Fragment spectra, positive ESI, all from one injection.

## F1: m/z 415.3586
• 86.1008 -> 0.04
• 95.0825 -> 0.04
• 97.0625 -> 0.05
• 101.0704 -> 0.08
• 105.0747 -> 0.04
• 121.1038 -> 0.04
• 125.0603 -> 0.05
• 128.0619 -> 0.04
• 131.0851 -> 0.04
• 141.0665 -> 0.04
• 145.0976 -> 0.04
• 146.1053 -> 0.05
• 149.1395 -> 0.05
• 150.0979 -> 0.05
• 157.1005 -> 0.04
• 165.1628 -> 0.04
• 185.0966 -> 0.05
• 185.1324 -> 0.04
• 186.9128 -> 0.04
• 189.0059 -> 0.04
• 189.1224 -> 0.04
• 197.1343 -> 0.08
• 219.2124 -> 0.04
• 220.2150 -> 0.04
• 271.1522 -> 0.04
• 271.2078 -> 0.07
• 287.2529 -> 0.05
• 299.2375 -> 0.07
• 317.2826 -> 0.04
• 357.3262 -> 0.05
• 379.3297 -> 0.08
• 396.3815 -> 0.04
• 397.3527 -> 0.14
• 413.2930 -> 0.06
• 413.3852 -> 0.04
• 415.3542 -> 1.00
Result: Tentative composition C28H47O2+. A better scan would help confirm this. RT 494 s.

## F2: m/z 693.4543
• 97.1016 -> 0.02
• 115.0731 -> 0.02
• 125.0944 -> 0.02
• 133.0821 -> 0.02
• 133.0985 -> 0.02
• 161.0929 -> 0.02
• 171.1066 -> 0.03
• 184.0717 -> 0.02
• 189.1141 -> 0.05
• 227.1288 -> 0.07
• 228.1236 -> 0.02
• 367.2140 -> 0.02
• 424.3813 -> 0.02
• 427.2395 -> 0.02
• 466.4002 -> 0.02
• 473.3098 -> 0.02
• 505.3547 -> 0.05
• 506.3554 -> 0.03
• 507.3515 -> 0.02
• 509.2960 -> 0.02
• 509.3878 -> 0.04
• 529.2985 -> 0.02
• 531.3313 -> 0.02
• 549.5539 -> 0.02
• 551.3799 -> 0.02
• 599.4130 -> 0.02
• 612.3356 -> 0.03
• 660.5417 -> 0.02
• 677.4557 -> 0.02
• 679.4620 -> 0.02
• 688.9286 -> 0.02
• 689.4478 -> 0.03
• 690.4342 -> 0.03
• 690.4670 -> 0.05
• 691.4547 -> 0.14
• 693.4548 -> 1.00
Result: Composition C37H66NaO10+; not identified further. A better scan would help confirm this. RT 487 s.

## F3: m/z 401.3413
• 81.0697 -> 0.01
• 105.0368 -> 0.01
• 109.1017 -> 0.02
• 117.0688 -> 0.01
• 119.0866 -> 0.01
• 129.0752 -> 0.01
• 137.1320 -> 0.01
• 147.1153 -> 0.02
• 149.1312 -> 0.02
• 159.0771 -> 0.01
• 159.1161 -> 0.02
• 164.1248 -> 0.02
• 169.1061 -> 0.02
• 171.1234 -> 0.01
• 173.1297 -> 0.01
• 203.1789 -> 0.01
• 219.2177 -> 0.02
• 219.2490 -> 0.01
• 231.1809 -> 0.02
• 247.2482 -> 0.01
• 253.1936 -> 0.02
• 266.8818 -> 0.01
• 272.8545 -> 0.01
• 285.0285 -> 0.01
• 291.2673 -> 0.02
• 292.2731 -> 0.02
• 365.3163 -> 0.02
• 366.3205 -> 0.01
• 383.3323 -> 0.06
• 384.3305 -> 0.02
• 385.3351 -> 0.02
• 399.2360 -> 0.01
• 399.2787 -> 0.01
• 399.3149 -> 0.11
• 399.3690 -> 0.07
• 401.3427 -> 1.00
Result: C27H45O2+; most likely C27H44O2 as [M+H]+. No structure assigned. RT 484 s.

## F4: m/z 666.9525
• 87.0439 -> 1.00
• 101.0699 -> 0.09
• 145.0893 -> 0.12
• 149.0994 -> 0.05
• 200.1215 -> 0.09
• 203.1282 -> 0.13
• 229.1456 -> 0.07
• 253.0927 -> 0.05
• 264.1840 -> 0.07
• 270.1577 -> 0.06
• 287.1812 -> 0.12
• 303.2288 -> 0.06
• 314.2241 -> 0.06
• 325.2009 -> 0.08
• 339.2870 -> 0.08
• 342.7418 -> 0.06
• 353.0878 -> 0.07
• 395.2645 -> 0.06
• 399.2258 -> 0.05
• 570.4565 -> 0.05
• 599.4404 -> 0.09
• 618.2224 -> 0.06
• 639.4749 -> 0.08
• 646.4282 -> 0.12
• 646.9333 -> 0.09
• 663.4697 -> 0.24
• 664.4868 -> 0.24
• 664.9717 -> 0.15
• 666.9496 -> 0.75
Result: Fragments with one fitting formula: 101.0699 C4H9N2O+, 87.0439 C4H7O2+. Formula: undetermined. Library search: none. RT 497 s.

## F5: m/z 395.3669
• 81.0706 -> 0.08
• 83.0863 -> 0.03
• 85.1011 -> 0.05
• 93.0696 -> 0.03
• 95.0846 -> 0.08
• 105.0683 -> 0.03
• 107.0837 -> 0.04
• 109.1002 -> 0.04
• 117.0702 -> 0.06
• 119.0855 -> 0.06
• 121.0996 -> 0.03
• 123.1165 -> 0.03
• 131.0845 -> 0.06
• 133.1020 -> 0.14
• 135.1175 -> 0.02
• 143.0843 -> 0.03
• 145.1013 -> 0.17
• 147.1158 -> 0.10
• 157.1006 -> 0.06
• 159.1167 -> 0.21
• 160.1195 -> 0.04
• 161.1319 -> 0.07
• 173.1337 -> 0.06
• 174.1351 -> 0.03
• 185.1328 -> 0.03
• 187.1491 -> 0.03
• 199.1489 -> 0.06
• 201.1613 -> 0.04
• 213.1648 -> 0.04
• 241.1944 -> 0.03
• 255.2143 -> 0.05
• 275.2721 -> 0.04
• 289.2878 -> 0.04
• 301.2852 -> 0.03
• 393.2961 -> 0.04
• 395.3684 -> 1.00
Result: Tentative composition C29H47+. Likely class: Steroids and steroid derivatives. RT 500 s.
Ranked candidates: 0.19 Ikshusterol, CCC(CCC(C)C1CCC2C3C(O)C=C4CC(O)CCC4(C)C3CCC12C)C(C)C as [M+H-2H2O]+; 0.04 Stigmast-4-ene-3,6-diol, CCC(CCC(C)C1CCC2C3CC(O)C4=CC(O)CCC4(C)C3CCC12C)C(C)C as [M+H-2H2O]+; 0.04 CCC(CCC(C)C1CCC2C3C=CC4=CC=CCC4(C)C3CCC12C)C(C)C as [M+H]+; 0.73 none of these
Peaks: 395.3684 C29H47+ precursor; 289.2878 C21H37+ (C8H10 lost); 275.2721 C20H35+ (C9H12 lost); 241.1944 C18H25+ (C11H22 lost); 199.1489 C15H19+ (C14H28 lost); 185.1328 C14H17+; 161.1319 C12H17+; 159.1167 C12H15+; 157.1006 C12H13+; 147.1158 C11H15+; 145.1013 C11H13+; 143.0843 C11H11+; 135.1175 C10H15+; 133.1020 C10H13+; 131.0845 C10H11+; 123.1165 C9H15+; 119.0855 C9H11+; 117.0702 C9H9+; 109.1002 C8H13+; 95.0846 C7H11+; 93.0696 C7H9+; 85.1011 C6H13+; 83.0863 C6H11+; 81.0706 C6H9+

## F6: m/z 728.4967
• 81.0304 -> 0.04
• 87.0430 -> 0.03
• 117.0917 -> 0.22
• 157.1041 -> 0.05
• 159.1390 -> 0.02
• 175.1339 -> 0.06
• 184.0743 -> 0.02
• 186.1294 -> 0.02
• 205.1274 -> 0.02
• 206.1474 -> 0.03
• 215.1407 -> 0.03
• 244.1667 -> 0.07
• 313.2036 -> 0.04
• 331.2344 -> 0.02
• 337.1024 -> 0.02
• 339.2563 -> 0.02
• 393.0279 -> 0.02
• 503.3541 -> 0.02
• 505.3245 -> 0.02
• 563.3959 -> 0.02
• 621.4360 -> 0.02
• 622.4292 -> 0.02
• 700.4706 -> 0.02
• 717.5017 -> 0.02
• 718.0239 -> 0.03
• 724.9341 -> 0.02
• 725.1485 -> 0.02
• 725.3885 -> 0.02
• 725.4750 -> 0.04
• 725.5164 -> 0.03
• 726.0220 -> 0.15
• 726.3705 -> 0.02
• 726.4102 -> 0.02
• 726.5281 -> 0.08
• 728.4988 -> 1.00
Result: Fragments with one fitting formula: 117.0917 C6H13O2+, 87.0430 C4H7O2+. Formula: undetermined. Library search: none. RT 494 s.

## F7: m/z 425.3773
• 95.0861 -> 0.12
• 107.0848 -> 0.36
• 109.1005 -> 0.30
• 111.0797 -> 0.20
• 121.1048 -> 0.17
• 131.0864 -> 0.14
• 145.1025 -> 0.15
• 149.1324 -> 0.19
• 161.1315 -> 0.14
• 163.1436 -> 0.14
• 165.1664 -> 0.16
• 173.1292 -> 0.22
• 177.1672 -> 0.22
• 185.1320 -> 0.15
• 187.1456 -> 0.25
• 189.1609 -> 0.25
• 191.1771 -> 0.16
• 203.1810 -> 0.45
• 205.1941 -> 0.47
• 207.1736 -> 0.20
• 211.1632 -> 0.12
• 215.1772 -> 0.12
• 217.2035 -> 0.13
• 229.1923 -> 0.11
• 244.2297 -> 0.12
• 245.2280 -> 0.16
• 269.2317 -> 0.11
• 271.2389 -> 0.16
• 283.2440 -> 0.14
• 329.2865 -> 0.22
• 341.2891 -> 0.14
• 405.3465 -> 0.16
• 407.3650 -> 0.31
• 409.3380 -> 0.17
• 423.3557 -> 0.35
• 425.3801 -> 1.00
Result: Composition C30H49O+; not identified further. RT 493 s.

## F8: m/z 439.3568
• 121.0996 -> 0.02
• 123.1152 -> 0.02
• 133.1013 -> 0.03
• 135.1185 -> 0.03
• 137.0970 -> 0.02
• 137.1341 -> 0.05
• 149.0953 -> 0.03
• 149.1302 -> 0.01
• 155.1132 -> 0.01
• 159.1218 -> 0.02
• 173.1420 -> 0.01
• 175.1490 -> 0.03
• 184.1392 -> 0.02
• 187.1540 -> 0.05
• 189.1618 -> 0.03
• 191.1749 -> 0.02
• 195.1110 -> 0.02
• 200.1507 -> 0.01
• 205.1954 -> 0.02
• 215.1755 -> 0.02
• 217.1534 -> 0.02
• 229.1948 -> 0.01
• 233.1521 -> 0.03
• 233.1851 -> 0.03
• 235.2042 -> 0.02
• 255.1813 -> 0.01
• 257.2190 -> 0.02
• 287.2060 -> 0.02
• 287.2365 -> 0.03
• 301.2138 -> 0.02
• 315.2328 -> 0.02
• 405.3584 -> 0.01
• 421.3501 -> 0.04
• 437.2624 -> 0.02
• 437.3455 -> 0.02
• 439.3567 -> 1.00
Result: Composition C30H47O2+; not identified further. RT 490 s.

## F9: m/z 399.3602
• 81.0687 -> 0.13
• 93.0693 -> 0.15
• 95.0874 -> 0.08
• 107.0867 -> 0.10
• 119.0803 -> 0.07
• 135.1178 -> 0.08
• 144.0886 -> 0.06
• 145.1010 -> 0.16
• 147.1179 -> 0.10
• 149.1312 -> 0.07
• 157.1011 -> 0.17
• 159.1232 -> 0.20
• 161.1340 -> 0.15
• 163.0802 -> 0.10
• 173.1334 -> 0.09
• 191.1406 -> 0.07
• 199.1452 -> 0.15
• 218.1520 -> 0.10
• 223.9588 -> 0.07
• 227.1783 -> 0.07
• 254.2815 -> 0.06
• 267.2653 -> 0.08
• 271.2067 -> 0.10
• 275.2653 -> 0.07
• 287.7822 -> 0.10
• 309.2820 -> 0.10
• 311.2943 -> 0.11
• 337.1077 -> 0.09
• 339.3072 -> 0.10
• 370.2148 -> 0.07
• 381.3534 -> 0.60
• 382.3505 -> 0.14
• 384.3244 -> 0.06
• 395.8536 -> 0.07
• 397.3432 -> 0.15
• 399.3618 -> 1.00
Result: Composition C28H47O+; not identified further. A better scan would help confirm this. RT 485 s.

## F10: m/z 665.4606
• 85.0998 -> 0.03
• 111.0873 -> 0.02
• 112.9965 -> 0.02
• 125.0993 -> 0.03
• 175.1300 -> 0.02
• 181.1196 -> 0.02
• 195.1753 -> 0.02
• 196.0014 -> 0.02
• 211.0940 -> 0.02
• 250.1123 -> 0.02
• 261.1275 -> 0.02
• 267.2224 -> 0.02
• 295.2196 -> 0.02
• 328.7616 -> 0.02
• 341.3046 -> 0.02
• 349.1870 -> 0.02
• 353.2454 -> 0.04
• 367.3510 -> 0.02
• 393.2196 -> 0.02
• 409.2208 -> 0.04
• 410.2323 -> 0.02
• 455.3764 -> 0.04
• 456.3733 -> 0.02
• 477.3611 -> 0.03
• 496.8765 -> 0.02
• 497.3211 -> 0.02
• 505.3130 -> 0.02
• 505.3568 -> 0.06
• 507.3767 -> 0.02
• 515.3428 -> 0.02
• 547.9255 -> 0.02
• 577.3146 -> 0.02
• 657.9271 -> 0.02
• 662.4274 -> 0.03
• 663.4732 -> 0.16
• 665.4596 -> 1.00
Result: Tentative composition C36H66NaO9+. Another ion of the same compound would help confirm this. RT 492 s.

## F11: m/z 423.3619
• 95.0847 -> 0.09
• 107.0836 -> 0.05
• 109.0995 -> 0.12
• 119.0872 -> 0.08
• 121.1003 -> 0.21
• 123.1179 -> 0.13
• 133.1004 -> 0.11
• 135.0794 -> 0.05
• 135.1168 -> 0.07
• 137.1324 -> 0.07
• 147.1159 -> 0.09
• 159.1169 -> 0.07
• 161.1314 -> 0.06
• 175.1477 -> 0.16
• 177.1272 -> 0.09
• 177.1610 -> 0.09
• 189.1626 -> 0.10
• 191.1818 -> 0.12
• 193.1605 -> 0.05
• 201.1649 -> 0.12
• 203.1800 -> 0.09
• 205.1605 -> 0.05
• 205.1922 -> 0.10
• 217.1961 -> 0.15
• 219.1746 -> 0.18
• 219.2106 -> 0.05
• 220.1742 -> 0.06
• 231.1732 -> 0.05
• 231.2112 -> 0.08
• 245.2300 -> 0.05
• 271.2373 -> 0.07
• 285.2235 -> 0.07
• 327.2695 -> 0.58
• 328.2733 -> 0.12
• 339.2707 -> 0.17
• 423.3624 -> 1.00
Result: C30H47O+; most likely C30H46O as [M+H]+. No structure assigned. RT 500 s.
Peaks: 423.3624 C30H47O+ precursor; 327.2695 C23H35O+ (C7H12 lost); 231.2112 C17H27+ (C13H20O lost); 231.1732 C16H23O+ (C14H24 lost); 219.2106 C16H27+; 219.1746 C15H23O+; 203.1800 C15H23+; 189.1626 C14H21+; 177.1272 C12H17O+; 175.1477 C13H19+; 161.1314 C12H17+; 159.1169 C12H15+; 147.1159 C11H15+; 137.1324 C10H17+; 135.1168 C10H15+; 135.0794 C9H11O+; 133.1004 C10H13+; 121.1003 C9H13+; 95.0847 C7H11+

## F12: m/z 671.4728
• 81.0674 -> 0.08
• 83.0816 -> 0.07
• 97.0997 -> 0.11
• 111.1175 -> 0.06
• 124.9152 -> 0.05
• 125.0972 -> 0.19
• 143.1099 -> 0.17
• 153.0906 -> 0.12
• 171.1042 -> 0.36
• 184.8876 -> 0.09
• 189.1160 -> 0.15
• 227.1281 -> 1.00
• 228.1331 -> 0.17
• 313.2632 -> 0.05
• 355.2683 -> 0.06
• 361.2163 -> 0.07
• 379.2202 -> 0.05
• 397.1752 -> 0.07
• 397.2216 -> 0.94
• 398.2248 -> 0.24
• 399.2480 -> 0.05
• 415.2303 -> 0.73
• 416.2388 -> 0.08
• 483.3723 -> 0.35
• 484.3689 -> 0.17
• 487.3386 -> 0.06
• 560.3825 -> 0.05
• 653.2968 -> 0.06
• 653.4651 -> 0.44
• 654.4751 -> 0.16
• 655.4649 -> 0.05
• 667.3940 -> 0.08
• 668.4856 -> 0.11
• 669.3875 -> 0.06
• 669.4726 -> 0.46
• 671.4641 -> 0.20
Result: Tentative composition C37H67O10+. RT 487 s.
Peaks: 671.4641 C37H67O10+ precursor; 653.4651 C37H65O9+ (H2O lost); 415.2303 C21H35O8+; 397.2216 C21H33O7+; 361.2163 C25H29O2+; 227.1281 C12H19O4+; 153.0906 C9H13O2+; 111.1175 C8H15+

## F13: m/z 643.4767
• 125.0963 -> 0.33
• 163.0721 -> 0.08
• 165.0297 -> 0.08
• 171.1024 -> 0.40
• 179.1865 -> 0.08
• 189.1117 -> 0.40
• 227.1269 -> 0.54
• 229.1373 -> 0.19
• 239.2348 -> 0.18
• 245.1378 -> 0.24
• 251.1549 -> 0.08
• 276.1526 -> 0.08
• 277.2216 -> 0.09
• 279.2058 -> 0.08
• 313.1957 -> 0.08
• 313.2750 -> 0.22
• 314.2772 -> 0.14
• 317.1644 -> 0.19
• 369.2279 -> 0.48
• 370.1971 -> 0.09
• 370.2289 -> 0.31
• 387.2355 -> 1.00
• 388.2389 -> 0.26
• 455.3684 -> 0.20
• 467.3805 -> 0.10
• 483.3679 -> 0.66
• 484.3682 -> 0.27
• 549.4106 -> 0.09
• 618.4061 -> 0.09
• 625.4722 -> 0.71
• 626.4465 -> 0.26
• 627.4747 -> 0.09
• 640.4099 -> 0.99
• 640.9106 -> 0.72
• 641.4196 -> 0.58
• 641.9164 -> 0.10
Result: Composition C36H67O9+; not identified further. A better scan would help confirm this. RT 492 s.

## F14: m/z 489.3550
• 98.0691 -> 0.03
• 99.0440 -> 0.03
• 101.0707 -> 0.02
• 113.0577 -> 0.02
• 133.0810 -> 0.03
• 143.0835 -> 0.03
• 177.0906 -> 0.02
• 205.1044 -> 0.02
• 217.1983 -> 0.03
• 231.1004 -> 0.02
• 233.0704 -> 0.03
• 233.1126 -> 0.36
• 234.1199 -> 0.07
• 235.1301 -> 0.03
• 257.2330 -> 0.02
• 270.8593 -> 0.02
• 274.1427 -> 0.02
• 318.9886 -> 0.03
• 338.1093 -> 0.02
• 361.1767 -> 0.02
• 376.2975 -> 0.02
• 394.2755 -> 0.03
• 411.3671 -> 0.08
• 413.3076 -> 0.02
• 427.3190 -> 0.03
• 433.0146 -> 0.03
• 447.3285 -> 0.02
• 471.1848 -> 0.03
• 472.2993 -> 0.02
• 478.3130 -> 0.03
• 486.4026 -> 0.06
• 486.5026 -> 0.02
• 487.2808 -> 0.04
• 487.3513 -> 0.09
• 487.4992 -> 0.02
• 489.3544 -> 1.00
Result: Tentative composition C30H49O5+. A better scan would help confirm this. RT 497 s.

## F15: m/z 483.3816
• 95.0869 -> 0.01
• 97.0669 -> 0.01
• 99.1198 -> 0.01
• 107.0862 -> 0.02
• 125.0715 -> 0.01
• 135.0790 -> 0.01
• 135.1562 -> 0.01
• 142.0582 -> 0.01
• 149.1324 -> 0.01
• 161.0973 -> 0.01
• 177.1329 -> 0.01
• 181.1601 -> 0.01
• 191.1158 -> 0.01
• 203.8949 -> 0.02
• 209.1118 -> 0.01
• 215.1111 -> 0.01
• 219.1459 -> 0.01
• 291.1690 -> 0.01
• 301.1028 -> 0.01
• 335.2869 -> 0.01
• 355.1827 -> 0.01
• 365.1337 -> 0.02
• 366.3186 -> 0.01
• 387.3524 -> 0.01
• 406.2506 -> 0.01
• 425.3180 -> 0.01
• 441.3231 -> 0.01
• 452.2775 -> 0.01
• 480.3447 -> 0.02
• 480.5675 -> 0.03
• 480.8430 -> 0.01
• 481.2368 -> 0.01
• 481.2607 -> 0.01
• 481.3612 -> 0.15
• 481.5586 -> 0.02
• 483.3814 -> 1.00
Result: Tentative composition C32H51O3+. A better scan would help confirm this. RT 493 s.

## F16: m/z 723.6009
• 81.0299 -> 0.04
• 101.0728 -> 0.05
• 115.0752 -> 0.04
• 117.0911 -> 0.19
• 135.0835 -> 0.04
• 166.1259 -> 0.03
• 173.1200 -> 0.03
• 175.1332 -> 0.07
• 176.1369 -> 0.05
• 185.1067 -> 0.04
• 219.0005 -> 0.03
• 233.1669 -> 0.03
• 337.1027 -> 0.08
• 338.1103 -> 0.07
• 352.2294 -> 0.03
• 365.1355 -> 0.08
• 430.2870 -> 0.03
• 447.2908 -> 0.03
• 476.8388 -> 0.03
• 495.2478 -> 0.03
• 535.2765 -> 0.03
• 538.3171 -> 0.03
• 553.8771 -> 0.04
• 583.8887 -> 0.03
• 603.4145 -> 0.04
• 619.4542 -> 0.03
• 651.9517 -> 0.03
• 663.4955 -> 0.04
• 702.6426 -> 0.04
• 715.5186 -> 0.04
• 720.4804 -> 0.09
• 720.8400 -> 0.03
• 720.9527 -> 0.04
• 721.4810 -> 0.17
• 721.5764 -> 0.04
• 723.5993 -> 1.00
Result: Tentative composition C44H80N2NaO4+. Another ion of the same compound would help confirm this. RT 488 s.

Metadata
Organism or sample type: Homo sapiens
Acquired on: maXis
Material: feces
Dataset: Danone fermentation study
